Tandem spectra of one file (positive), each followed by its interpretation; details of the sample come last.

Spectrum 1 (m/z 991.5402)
[126.021,43] = C2H8NO3S+
[460.257,65]
[462.274,45]
[478.264,234]
[479.268,73]
[480.278,111]
[496.275,999]
[497.278,256]
[498.287,218]
[499.277,49]
[868.541,32]
Annotation?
Ion formula probably C52H83N2O12S2+. Class: Steroids and steroid derivatives. Another ion of the same compound would help confirm this. Observed at 262 s.

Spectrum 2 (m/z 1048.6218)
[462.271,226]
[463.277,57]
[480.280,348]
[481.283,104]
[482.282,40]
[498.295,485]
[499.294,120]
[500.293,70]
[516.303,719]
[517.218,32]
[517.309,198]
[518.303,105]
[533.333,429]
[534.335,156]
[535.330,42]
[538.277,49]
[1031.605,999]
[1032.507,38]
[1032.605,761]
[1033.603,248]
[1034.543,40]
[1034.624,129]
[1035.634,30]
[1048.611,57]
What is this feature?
Ion formula probably C52H94N3O14S2+. Another ion of the same compound would help confirm this. Observed at 271 s.

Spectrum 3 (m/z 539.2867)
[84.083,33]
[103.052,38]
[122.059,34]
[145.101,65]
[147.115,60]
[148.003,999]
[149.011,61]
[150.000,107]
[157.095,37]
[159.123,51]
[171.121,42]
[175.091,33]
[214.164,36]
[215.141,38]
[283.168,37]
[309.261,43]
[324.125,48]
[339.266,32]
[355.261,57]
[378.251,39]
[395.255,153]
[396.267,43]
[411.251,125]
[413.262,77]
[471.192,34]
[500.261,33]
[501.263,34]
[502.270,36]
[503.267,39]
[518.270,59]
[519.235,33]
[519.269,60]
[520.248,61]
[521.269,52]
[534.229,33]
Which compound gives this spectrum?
Tentatively Taurocholic acid, CC(CCC(=O)NCCS(=O)(=O)O)C1CCC2C3C(O)CC4CC(O)CCC4(C)C3CC(O)C12C or a related isomer (C26H45NO7S, [M+Na]+). The selected precursor is its M+1 isotope peak. Observed at 259 s.

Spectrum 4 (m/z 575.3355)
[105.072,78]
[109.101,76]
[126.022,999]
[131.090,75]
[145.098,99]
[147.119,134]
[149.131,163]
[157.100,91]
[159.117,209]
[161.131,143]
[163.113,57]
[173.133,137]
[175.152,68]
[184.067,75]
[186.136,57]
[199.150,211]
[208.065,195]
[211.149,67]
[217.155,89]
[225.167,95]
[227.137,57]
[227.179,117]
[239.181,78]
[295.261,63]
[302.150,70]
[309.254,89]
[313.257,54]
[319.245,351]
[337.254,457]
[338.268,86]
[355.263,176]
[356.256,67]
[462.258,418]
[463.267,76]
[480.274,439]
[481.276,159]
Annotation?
Low-mass fragments fit 173.133 C13H17+, 159.117 C12H15+. Formula: undetermined. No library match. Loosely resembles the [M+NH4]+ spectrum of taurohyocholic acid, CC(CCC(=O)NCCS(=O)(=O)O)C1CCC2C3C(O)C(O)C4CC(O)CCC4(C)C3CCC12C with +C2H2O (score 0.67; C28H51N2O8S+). Observed at 248 s.

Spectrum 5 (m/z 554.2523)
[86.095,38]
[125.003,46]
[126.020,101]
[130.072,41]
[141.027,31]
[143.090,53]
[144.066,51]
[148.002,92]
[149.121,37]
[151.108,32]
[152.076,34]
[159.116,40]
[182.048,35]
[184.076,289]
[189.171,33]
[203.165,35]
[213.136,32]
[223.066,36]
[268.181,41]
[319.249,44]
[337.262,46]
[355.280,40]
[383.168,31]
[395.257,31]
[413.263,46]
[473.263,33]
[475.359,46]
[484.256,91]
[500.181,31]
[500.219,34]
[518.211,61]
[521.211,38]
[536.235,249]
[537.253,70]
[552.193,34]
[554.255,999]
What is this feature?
Losses from the precursor: 3 H2O to 500.219. Low-mass fragments fit 144.066 C6H10NO3+, 86.095 C5H12N+. Formula: undetermined. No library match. Observed at 287 s.

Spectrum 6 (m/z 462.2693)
[105.070,155] = C8H9+
[107.085,110] = C8H11+
[119.084,101]
[126.022,999] = C2H8NO3S+
[131.087,151]
[133.102,223] = C10H13+
[135.117,113] = C10H15+
[143.087,128]
[145.102,372] = C11H13+
[147.118,140] = C11H15+
[157.101,179] = C12H13+
[159.119,325] = C9H19S+
[169.102,236] = C13H13+
[171.117,199] = C13H15+
[183.115,231]
[185.096,123] = C13H13O+
[185.134,284] = C14H17+
[187.149,157] = C14H19+
[199.151,293] = C12H23S+
[200.149,112]
[201.166,119] = C15H21+
[208.065,460] = C7H14NO4S+
[209.131,403] = C16H17+
[210.136,164]
[211.149,199] = C16H19+
[213.165,307] = C16H21+
[215.183,105] = C13H27S+
[225.162,181] = C17H21+
[227.144,380] = C16H19O+
[227.178,196] = C17H23+
[241.196,193] = C18H25+
[295.243,166] = C22H31+ loss of C4H9NO4S
[319.245,201]
[337.255,436]
[338.263,135]
[462.269,192] = C26H40NO4S+ (precursor)
Which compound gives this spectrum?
Ion formula probably C26H40NO4S+. Observed at 266 s.

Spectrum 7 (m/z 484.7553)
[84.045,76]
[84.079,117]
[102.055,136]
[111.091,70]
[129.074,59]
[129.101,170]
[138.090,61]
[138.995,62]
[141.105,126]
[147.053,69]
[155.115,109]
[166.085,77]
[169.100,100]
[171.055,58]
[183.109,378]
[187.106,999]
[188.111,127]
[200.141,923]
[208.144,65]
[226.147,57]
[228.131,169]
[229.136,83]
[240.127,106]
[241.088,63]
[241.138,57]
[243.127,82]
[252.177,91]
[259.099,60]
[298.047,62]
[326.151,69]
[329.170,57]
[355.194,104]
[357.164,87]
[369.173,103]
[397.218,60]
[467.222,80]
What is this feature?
Low-mass fragments fit 111.091 C6H11N2+, 102.055 C4H8NO2+, 84.045 C4H6NO+. Formula: undetermined. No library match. Observed at 196 s.

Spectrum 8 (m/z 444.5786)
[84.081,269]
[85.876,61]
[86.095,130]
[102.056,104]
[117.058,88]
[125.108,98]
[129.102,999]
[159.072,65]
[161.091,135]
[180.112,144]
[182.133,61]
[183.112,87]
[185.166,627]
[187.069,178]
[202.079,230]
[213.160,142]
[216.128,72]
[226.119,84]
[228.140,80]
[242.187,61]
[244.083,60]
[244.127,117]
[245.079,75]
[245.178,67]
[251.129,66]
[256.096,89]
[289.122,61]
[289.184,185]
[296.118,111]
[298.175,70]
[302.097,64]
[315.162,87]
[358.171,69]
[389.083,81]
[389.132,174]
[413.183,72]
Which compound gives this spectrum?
Low-mass fragments fit 125.108 C7H13N2+, 102.056 C4H8NO2+, 84.081 C5H10N+. Often a marker: 84.081 (lysine or pipecolate immonium); isomers are possible. Formula: undetermined. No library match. Observed at 216 s.

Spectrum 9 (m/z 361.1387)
[131.073,62]
[171.088,102]
[173.081,116] = C8H13O4+ loss of C10H8N2O2
[182.098,92] = C13H12N+ loss of C5H9NO6
[184.101,102]
[185.107,331] = C12H13N2+ loss of C6H8O6
[187.084,65]
[199.089,319]
[199.121,401]
[200.095,607]
[200.125,80]
[201.095,146]
[211.099,72]
[211.118,60]
[212.095,174]
[213.102,570] = C13H13N2O+ loss of C5H8O5
[214.110,209]
[216.099,76]
[227.087,183]
[227.116,217]
[228.086,203] = C10H14NO5+ loss of C8H7NO
[229.092,82]
[237.099,69]
[239.081,144] = C14H11N2O2+ loss of C4H10O4
[240.085,75] = C11H14NO5+ loss of C7H7NO
[241.097,333] = C14H13N2O2+ loss of C4H8O4
[242.100,122]
[243.096,91] = C10H15N2O5+ loss of C8H6O
[255.109,498]
[258.101,92]
[271.104,174]
[273.124,999] = C15H17N2O3+ loss of C3H4O3
[274.125,138]
[283.107,444] = C16H15N2O3+ loss of C2H6O3
[284.108,75]
[301.117,175] = C16H17N2O4+ loss of C2H4O2
Identity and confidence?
Ion formula probably C18H21N2O6+. Observed at 210 s.

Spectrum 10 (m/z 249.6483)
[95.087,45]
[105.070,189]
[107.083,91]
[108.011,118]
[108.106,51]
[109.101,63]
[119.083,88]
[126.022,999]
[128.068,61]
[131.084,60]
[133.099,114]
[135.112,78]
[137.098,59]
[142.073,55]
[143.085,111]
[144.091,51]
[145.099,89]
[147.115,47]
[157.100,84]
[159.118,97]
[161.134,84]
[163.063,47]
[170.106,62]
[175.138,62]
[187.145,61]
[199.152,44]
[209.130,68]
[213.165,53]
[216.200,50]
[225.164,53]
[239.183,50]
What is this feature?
Formula: undetermined. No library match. Observed at 246 s.

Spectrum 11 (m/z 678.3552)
[86.100,37]
[126.021,168] = C2H8NO3S+
[142.065,44] = C10H8N+
[159.118,45] = C12H15+
[163.145,33]
[175.146,32]
[185.102,49]
[198.122,33]
[208.067,132]
[209.064,34]
[213.170,70]
[217.164,44]
[227.143,126] = C16H19O+
[227.182,66] = C14H27S+
[251.176,38]
[257.233,34]
[290.148,35]
[295.250,33]
[319.247,180]
[320.241,73]
[337.255,462]
[338.258,163]
[352.161,42] = C14H26NO9+
[354.167,53]
[373.137,36]
[400.144,36]
[409.213,33]
[420.219,58]
[462.273,999] = C22H40NO9+
[463.275,345]
[464.282,86]
[465.284,44]
[480.279,89]
[481.283,36]
[534.192,33]
[616.111,39]
Best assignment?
Tentatively CC(CCC(=O)NCCS(=O)(=O)O)C1CCC2C3C(O)CC4CC(OC5OC(CO)C(O)C(O)C5O)CCC4(C)C3CC(O)C12C or a related isomer (C32H55NO12S, [M+H]+). Class: Steroids and steroid derivatives. Observed at 261 s.
Chance of each structure for C32H55NO12S [M+H]+: 43% CC(CCC(=O)NCCS(=O)(=O)O)C1CCC2C3C(O)CC4CC(OC5OC(CO)C(O)C(O)C5O)CCC4(C)C3CC(O)C12C; 57% not listed

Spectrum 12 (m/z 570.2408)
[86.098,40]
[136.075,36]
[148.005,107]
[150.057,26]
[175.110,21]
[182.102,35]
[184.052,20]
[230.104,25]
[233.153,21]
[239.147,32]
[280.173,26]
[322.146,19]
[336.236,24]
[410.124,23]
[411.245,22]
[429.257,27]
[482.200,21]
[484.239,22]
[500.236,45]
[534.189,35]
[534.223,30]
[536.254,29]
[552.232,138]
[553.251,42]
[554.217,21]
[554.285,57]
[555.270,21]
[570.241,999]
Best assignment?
Losses from the precursor: C3H2O3 to 484.239. Low-mass fragments fit 86.098 C5H12N+. Often a marker: 86.098 (leucine or isoleucine immonium); isomers are possible. Formula: undetermined. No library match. Observed at 232 s.

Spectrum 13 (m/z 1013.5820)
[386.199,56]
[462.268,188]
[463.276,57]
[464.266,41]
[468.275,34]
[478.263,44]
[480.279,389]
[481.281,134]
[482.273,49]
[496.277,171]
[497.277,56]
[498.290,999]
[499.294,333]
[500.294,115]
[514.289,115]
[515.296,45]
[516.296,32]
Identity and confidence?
Ion formula probably C52H89N2O13S2+. Another ion of the same compound would help confirm this. Observed at 260 s.

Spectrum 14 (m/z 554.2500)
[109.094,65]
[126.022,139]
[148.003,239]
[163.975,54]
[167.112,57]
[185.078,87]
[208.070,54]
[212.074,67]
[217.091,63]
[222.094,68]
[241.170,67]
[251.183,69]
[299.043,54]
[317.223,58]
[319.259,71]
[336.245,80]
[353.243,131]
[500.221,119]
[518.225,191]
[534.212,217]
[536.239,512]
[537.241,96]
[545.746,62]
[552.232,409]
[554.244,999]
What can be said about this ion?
Losses from the precursor: H2O to 536.239, 2 H2O to 518.225. Formula: undetermined. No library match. Observed at 261 s.

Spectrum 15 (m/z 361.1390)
[82.063,73]
[170.083,269]
[182.094,72]
[184.101,212]
[185.104,328]
[186.106,76]
[199.087,388] = C12H11N2O+ loss of C6H10O5
[199.123,429] = C13H15N2+ loss of C5H6O6
[200.094,834]
[201.102,112] = C12H13N2O+ loss of C6H8O5
[212.094,173]
[213.101,754]
[214.106,235]
[215.116,79]
[227.086,144]
[227.117,382] = C14H15N2O+ loss of C4H6O5
[228.091,272]
[229.106,81] = C11H17O5+ loss of C7H4N2O
[240.086,209] = C11H14NO5+ loss of C7H7NO
[241.099,265] = C14H13N2O2+ loss of C4H8O4
[242.101,100]
[243.106,87]
[245.125,92]
[254.114,88]
[255.073,67]
[255.117,628]
[256.122,85]
[257.088,70]
[258.104,84]
[260.110,78]
[271.111,106]
[273.123,999] = C15H17N2O3+ loss of C3H4O3
[274.126,92]
[283.112,319]
[284.114,90]
[301.125,88]
What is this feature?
Ion formula probably C18H21N2O6+. Observed at 240 s.

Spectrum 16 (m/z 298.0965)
[119.035,126] = C5H3N4+ loss of C6H13NO3S
[130.069,40] = C6H12NS+ loss of C5H4N4O3
[131.055,33]
[136.062,999] = C5H6N5+ protonated adenine
[137.062,124] = C5H13O2S+ loss of C6H3N5O
Best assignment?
Likely 5'-methylthioadenosine, CSCC1OC(n2cnc3c(N)ncnc32)C(O)C1O (C11H15N5O3S, [M+H]+). Observed at 154 s.
Chance of each structure for C11H15N5O3S [M+H]+: 73% 5'-methylthioadenosine, CSCC1OC(n2cnc3c(N)ncnc32)C(O)C1O; 27% not listed

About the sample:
Sample origin: Mus musculus
Acquired on: maXis
Study design: Blood samples from antibiotic-treated mice were profiled by mass spectrometry.
Method: maXis qTOF
Material: blood
Study: Antibiotic Mice blood 2.11.19
Tags: antibiotics
Repository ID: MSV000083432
